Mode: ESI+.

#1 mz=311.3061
MAIN PEAKS, > 10 %: 140.144 [C9H18N+] 142.159 [C9H20N+] 170.154 [C10H20NO+] 172.170 [C10H22NO+] 311.306 [precursor]. OTHER PEAKS, ≤ 10 %: 85.065 [C5H9O+] 86.097 [C5H12N+] 107.086 [C8H11+] 128.144 [C8H18N+] 294.243.
Call: C19H39N2O+; most likely C19H38N2O as [M+H]+. No structure assigned. A better scan would help confirm this. Estimated probability 0.78. Retention 8.7 min.

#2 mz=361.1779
MAIN PEAKS, > 10 %: 107.086 [C8H11+] 121.101 [C9H13+] 179.107 [C11H15O2+] 205.123 233.117 235.170 [C15H23O2+] 251.128 261.185 [C17H25O2+] 287.105 [C14H20ClO4+] 289.180 [C18H25O3+].
Call: Best ion formula, uncertain: C18H30ClO5+. Another ion of the same compound would help confirm this. Estimated probability 0.71. Retention 8.7 min.

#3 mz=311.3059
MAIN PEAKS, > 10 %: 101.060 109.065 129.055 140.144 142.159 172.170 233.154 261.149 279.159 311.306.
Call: The ion is C19H39N2O+. A better scan would help confirm this. Retention 8.8 min.

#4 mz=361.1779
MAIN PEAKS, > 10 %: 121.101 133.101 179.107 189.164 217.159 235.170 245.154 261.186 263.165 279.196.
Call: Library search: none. Ranked ion formulas (unconfirmed): C17H30O6P+ (96% of fragment height); C22H26NaO3+ (91% of fragment height). Top candidate: [M+H]+ of C17H29O6P. Assuming C17H30O6P+: main product ions: 279.196 C17H27O3+, 263.165 C16H23O3+, 261.186 C17H25O2+, 245.154 C16H21O2+, 235.170 C15H23O2+, 217.159 C15H21O+, 189.164 C14H21+, 179.107 C11H15O2+, 121.101 C9H13+. Retention 8.8 min.

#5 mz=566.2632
MAIN PEAKS, > 10 %: 91.054 [C7H7+] 105.070 [C8H9+] 119.086 [C9H11+] 121.101 [C9H13+] 133.101 145.101 [C11H13+] 147.117 [C11H15+] 213.164 [C16H21+] 231.175 [C16H23O+] 534.343.
Call: Best ion formula, uncertain: C25H44NO11S+. Estimated probability 0.75. Retention 8.8 min.

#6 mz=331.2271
MAIN PEAKS, > 10 %: 81.070 [C6H9+] 93.070 [C7H9+] 95.086 [C7H11+] 121.101 [C9H13+] 131.086 [C10H11+] 145.101 [C11H13+] 169.101 [C13H13+] 187.112 [C13H15O+] 277.217 [C18H29O2+] 295.227.
Call: The ion is C21H31O3+. Estimated probability 1.00. Retention 8.9 min.

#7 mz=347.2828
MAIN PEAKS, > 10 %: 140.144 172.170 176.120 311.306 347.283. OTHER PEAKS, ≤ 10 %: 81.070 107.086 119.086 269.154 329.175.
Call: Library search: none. No confident formula. Losses from the precursor: HCl to 311.306. Small ions: 172.170 C10H22NO+, 140.144 C9H18N+, 119.086 C9H11+, 107.086 C8H11+, 81.070 C6H9+. Retention 8.9 min.

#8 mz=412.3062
MAIN PEAKS, > 10 %: 107.086 [C8H11+] 133.101 187.112 [C13H15O+] 299.164 311.295 [C20H39O2+] 317.175 345.170 349.201 363.181 377.196.
Call: C23H42NO5+; most likely C23H38O5 as [M+NH4]+. No structure assigned. Estimated probability 0.76. Retention 8.9 min.

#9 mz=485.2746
MAIN PEAKS, > 10 %: 91.054 [C7H7+] 93.070 [C7H9+] 95.086 [C7H11+] 105.070 [C8H9+] 107.086 [C8H11+] 121.101 [C9H13+] 133.101 135.117 [C10H15+] 147.117 [C11H15+] 213.164 [C16H21+].
Call: A weak lead: MGMG 16:4, C25H40O9, [M+H]+. Estimated probability 0.58. Retention 9.0 min.

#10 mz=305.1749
MAIN PEAKS, > 10 %: 107.086 [C8H11+] 121.101 [C9H13+] 203.143 [C14H19O+] 221.154 [C14H21O2+] 231.138 [C15H19O2+] 245.154 [C16H21O2+] 249.149 [C15H21O3+] 287.165 [C18H23O3+] 287.201 305.175 [precursor].
Call: [M+H]+ of C18H24O4; a weak lead is C=C1CCC(C2CC(=O)OC2=O)C(=O)CCC2C1CC2(C)C or something close to it. Estimated probability 0.52. Retention 9.0 min.
Ranked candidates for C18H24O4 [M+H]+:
  C=C1CCC(C2CC(=O)OC2=O)C(=O)CCC2C1CC2(C)C, p=11%
  other, p=89%

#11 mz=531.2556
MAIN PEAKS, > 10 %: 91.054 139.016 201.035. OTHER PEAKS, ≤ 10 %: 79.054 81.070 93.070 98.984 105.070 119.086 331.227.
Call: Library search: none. No confident formula. Small ions: 119.086 C9H11+, 105.070 C8H9+, 93.070 C7H9+, 91.054 C7H7+, 81.070 C6H9+, 79.054 C6H7+. Retention 9.0 min.

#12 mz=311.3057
MAIN PEAKS, > 10 %: 107.086 [C8H11+] 128.143 [C8H18N+] 140.143 [C9H18N+] 142.159 [C9H20N+] 153.091 170.154 [C10H20NO+] 182.154 [C11H20NO+] 311.306 [precursor]. OTHER PEAKS, ≤ 10 %: 129.055 237.147.
Call: C19H39N2O+; most likely C19H38N2O as [M+H]+. No structure assigned. A better scan would help confirm this. Estimated probability 0.86. Retention 9.0 min.

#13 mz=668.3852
MAIN PEAKS, > 10 %: 81.070 [C6H9+] 85.029 [C4H5O2+] 95.086 [C7H11+] 109.101 [C8H13+] 121.101 [C9H13+] 123.117 [C9H15+] 135.117 [C10H15+] 217.195 [C16H25+] 235.206 [C16H27O+] 309.243 [C19H33O3+].
Call: Best ion formula, uncertain: C31H58NO14+. Retention 9.1 min.

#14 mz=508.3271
MAIN PEAKS, > 10 %: 104.107 [C5H14NO+] 132.102 [C6H14NO2+] 508.327 [precursor]. OTHER PEAKS, ≤ 10 %: 86.097 [C5H12N+].
Call: [M+H]+ of C28H45NO7; probably CCC=CCC=CCC=CCC=CCC=CCC(=O)OCC(O)COC(OCC[N+](C)(C)C)C(=O)[O-] or a near isomer. Estimated probability 0.71. Retention 9.2 min.
Ranked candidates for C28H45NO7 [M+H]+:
  CCC=CCC=CCC=CCC=CCC=CCC(=O)OCC(O)COC(OCC[N+](C)(C)C)C(=O)[O-], p=71%
  other, p=29%

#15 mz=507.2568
MAIN PEAKS, > 10 %: 104.107 195.003 507.257 [precursor]. OTHER PEAKS, ≤ 10 %: 93.070 [C7H9+] 95.086 [C7H11+] 105.070 [C8H9+] 107.086 [C8H11+] 109.101 [C8H13+] 119.086 [C9H11+] 313.274 [C19H37O3+].
Call: The ion is C25H40NaO9+. Another ion of the same compound would help confirm this. Estimated probability 0.95. Retention 9.2 min.

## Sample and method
Source given for the study: Ocean Environmental Samples
MS platform: Q Exactive
Sample metadata: method: Q Exactive
Dataset: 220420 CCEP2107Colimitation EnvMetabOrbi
